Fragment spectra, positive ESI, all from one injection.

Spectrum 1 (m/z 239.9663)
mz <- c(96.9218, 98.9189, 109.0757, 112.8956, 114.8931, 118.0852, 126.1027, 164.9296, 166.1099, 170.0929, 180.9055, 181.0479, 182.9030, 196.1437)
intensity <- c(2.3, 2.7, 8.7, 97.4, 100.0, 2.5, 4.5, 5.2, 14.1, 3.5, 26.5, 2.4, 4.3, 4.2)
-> Reads as inorganic or metal-containing ion. Retention time: 15 s.

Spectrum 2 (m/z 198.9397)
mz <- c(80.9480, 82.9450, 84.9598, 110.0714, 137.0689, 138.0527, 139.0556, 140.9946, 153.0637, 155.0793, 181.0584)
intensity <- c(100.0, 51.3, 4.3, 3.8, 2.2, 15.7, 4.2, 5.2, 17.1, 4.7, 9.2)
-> Reads as inorganic or metal-containing ion. Retention time: 15 s.

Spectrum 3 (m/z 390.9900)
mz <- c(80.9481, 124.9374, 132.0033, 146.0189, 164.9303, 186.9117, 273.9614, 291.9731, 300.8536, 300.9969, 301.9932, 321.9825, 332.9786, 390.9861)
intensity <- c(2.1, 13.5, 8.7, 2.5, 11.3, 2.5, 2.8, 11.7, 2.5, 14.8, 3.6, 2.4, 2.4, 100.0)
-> Reads as inorganic or metal-containing ion. Retention time: 19 s.

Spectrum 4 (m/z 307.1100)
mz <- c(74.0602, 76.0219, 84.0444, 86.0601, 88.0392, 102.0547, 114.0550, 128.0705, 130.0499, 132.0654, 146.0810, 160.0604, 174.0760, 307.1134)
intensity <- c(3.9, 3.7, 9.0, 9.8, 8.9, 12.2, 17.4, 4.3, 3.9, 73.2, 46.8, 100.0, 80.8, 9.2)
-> By mass alone: 146.0810 C6H12NO3+, 132.0654 C5H10NO3+, 114.0550 C5H8NO2+, 102.0547 C4H8NO2+, 88.0392 C3H6NO2+, 86.0601 C4H8NO+, 84.0444 C4H6NO+. Retention time: 29 s.

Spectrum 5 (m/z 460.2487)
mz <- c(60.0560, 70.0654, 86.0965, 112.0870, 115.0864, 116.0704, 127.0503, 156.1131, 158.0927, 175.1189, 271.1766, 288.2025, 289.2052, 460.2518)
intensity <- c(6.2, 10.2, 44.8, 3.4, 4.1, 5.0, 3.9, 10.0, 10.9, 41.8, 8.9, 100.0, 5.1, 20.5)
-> C18H34N7O7+; most likely C18H33N7O7 as [M+H]+. No structure assigned. Likely class: Polypeptides. Retention time: 178 s.
Fragment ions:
  70.0654: C4H8N+
  86.0965: C5H12N+
  115.0864: C5H11N2O+
  116.0704: C5H10NO2+
  156.1131: C7H14N3O+
  158.0927: C6H12N3O2+
  175.1189: C6H15N4O2+
  271.1766: C12H23N4O3+
  288.2025: C12H26N5O3+
  460.2518: C18H34N7O7+ precursor

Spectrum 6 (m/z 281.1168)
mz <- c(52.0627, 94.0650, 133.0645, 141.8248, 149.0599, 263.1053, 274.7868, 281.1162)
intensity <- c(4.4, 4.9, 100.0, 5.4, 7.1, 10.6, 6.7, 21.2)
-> The ion is C18H17O3+. Likely class: Furanoid lignans. Retention time: 210 s.
Fragment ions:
  133.0645: C9H9O+
  149.0599: C9H9O2+
  281.1162: C18H17O3+ precursor
Possible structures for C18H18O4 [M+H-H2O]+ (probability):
  Enterolactone, O=C1OCC(Cc2cccc(O)c2)C1Cc1cccc(O)c1 (30%)
  not listed (70%)

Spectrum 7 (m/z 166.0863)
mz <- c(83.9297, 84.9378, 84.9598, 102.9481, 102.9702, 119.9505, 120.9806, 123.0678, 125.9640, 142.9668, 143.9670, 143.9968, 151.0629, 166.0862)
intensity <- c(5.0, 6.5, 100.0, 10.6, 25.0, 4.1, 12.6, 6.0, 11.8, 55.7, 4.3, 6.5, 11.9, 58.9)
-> The ion is C9H12NO2+. Much of the strong signal is not assigned to this ion. Retention time: 239 s.

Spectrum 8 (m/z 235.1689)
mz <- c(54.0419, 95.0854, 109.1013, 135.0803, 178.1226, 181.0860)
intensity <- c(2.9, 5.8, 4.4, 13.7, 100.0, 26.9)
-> Best ion formula, uncertain: C15H23O2+. Another ion of the same compound would help confirm this. Much of the strong signal is not assigned to this ion. Retention time: 282 s.

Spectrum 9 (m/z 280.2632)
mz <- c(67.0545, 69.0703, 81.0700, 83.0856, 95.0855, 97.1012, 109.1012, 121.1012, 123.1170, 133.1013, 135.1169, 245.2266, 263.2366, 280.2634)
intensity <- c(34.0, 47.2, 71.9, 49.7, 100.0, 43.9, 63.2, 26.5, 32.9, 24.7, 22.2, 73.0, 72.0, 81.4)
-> The ion is C18H34NO+. Likely class: Fatty Acyls. Retention time: 437 s.
Fragment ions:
  67.0545: C5H7+
  69.0703: C5H9+
  81.0700: C6H9+
  83.0856: C6H11+
  95.0855: C7H11+
  97.1012: C7H13+
  109.1012: C8H13+
  121.1012: C9H13+
  123.1170: C9H15+
  133.1013: C10H13+
  135.1169: C10H15+
  245.2266: C18H29+
  263.2366: C18H31O+
  280.2634: C18H34NO+ precursor

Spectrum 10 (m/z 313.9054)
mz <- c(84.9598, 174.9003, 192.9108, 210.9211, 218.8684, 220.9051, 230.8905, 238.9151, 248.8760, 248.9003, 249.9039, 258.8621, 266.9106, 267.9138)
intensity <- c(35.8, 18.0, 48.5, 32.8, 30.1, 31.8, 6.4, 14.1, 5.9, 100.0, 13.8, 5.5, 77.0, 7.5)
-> Reads as inorganic or metal-containing ion. Retention time: 717 s.

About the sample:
Species: Rattus norvegicus
Mass spectrometer: Q Exactive
Preparation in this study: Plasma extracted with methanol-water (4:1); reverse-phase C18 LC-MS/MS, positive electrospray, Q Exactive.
Extract: methanol-water (4:1)
Strain: Sprague-Dawley
Light cycle: circadian disruption
Time: day 60
Latitude and longitude as deposited: 40.10 N, 102.50 W
Material: blood plasma
Treatment: prebiotic diet
Method: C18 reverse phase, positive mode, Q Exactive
Data set: ONR Primary - Rat - plasma
Tags: GNPS, ONR, sleep, metabolomics
Accession: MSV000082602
